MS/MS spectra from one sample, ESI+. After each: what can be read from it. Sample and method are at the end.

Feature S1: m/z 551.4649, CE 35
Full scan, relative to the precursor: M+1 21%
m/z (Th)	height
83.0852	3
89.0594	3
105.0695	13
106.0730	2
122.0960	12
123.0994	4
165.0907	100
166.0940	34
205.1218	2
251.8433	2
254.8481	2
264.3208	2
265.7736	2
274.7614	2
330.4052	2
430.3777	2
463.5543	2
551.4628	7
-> Small ions: 165.0907 C10H13O2+, 122.0960 C8H12N+, 105.0695 C8H9+. Observed at 4.9 min.

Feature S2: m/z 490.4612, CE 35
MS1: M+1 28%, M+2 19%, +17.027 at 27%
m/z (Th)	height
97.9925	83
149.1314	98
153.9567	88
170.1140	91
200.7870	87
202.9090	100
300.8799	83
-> Best ion formula, uncertain: C32H60NO2+. This scan alone may not settle the call. Much of the strong signal is not assigned to this ion. Observed at 5.0 min.

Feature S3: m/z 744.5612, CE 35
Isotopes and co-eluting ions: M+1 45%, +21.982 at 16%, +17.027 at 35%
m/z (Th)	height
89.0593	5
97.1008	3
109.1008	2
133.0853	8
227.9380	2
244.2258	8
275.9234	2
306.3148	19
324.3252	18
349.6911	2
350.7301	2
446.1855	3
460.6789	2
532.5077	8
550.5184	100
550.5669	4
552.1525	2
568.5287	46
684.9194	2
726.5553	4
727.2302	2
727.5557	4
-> Fragments: 568.5287 C35H70NO4+, 550.5184 C35H68NO3+, 306.3148 C21H40N+. Ion C41H78NO10+, likely [M+H]+ of C41H77NO10; structure open. Observed at 5.0 min.
Possible structures for C41H77NO10 [M+H]+ (probability): CCCCCCCCCCCCC(O)C(=O)NC(COC1OC(C(=O)O)C(O)C(O)C1O)C(O)CCCCCCCCCC1CC1CCCCCC (0.50); something else (0.50)

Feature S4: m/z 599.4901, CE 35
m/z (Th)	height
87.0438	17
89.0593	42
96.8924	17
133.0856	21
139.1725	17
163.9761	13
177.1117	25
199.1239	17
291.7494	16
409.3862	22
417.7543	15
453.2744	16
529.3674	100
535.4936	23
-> Small ions: 89.0593 C4H9O2+, 87.0438 C4H7O2+. The spectrum may be mixed. Observed at 5.0 min.

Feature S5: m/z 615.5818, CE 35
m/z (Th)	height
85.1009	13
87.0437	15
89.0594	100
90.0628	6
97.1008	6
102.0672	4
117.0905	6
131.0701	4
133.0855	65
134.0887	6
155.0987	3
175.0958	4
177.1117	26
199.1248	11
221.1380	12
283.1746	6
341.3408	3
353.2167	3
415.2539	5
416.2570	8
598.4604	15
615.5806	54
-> Small ions: 89.0594 C4H9O2+, 87.0437 C4H7O2+, 85.1009 C6H13+. The spectrum may be mixed. Observed at 5.1 min.

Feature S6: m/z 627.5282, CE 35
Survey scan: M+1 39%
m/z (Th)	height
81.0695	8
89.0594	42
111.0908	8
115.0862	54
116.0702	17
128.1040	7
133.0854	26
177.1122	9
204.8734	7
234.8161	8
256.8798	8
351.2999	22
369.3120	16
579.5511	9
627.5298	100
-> Small ions: 116.0702 C5H10NO2+, 115.0862 C5H11N2O+, 89.0594 C4H9O2+. Observed at 5.1 min.

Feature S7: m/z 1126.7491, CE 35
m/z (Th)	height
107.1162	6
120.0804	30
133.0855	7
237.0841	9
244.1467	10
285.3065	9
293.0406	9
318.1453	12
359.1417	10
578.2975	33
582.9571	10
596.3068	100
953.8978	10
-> Small ions: 120.0804 C8H10N+. Observed at 5.1 min.

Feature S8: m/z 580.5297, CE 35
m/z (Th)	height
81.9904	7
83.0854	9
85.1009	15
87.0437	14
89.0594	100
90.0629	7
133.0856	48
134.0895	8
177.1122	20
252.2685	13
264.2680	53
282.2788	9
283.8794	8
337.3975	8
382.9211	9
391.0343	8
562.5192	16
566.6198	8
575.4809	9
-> Best ion formula, uncertain: C36H70NO4+. This ion alone may not settle the call. The spectrum may be mixed. Observed at 5.2 min.

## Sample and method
Organism or sample type: Homo sapiens
Acquired on: Obitrap ID-X Tribrid
Material: tibial bone
Method: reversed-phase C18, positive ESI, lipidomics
Clinical group: deceased body donor
Decomposition stage: Skeletonised
Time: 219 days post-mortem
Study: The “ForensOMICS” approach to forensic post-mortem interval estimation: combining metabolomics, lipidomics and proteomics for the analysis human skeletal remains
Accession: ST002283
